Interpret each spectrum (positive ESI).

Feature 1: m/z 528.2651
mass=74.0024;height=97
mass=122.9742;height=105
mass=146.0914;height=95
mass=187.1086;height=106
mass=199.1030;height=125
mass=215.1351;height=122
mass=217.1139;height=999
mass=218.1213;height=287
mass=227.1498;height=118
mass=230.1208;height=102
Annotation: No annotation. RT 195 s.

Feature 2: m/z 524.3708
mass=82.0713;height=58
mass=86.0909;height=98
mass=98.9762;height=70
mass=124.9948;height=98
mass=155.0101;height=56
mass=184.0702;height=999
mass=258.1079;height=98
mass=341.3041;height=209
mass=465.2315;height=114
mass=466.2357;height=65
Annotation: Ion formula C26H55NO7P+; adduct and structure open. RT 439 s.

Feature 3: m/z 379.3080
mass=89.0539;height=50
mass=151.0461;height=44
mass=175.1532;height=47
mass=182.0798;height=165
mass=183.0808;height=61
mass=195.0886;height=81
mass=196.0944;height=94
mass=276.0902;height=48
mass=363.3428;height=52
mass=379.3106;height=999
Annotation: Ion formula probably C24H40N2Na+. This scan alone may not settle the call. RT 476 s.

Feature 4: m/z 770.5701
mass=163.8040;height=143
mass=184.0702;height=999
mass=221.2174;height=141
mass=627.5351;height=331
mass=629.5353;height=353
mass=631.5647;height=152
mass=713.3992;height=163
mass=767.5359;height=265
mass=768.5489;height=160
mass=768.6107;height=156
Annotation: Ion formula probably C43H81NO8P+. RT 498 s.

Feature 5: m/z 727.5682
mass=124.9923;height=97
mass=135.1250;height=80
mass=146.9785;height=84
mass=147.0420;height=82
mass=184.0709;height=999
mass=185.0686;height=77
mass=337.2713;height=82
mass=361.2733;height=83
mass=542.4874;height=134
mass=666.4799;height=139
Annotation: Ion formula probably C41H80N2O6P+. This scan alone may not settle the call. Much of the strong signal is not assigned to this ion. RT 529 s.

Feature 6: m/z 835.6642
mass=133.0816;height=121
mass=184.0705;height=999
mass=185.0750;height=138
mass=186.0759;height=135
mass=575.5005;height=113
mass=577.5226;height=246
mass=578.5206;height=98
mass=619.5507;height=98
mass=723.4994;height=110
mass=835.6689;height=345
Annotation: Ion formula probably C49H92N2O6P+. RT 542 s.

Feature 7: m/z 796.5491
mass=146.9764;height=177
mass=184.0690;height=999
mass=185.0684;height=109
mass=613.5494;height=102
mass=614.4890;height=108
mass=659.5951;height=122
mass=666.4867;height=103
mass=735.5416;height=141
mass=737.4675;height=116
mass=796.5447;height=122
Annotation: Ion formula probably C44H79NO9P+. RT 583 s.

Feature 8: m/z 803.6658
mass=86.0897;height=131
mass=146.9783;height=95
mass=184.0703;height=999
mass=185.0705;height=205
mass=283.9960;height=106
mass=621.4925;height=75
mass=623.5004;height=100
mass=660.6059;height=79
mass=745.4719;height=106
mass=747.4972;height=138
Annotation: Ion formula probably C45H92N2O7P+. RT 605 s.

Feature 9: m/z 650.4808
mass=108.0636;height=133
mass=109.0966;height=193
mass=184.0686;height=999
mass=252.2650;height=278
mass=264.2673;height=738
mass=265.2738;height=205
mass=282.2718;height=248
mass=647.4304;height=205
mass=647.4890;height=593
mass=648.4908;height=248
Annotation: Ion formula probably C34H69NO8P+. This scan alone may not settle the call. Much of the strong signal is not assigned to this ion. RT 611 s.

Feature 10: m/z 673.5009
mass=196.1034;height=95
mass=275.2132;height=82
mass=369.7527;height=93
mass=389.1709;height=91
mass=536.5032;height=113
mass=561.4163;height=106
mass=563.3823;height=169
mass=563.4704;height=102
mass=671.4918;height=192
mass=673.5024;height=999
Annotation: Ion formula probably C39H70NaO7+. Another ion of the same compound would help confirm this. RT 628 s.

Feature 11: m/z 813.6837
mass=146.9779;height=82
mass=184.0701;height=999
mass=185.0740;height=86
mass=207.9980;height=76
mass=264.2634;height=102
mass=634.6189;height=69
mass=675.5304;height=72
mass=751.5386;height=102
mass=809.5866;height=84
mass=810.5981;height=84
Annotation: Ion formula probably C47H94N2O6P+. RT 631 s.

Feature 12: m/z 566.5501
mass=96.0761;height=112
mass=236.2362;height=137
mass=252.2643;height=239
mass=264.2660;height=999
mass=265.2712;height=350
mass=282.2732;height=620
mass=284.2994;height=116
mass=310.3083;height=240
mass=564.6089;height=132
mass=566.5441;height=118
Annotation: Likely the lipid Cer 36:1;O2 (C36H71NO3, [M+H]+). Much of the strong signal is not assigned to this ion. RT 669 s.

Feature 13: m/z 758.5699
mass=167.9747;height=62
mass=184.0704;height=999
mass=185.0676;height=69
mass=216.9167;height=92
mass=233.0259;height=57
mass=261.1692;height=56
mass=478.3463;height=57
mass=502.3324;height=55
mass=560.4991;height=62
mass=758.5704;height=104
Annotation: Ion formula C42H81NO8P+; adduct and structure open. RT 758 s.

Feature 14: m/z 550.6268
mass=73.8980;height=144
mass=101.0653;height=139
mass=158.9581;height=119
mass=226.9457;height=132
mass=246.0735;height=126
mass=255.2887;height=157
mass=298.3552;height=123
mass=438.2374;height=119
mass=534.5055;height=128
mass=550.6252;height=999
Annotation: Ion formula probably C38H80N+. Much of the strong signal is not assigned to this ion. RT 765 s.

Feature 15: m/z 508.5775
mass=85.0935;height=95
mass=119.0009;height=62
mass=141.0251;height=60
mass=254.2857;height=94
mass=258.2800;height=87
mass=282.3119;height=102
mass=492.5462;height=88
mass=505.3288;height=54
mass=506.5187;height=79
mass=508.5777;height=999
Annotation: Ion formula probably C35H74N+. This scan alone may not settle the call. RT 766 s.

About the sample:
Source given for the study: Homo sapiens
Instrument: maXis
Study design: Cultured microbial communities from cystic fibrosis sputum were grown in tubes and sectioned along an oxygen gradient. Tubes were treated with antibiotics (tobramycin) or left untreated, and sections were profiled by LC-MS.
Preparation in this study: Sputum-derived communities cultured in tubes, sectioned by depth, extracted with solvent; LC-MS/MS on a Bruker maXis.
Treatment: tobramycin
Material: sputum culture section
Project: 3D WinCF Tubes
Keywords: cystic fibrosis
Repository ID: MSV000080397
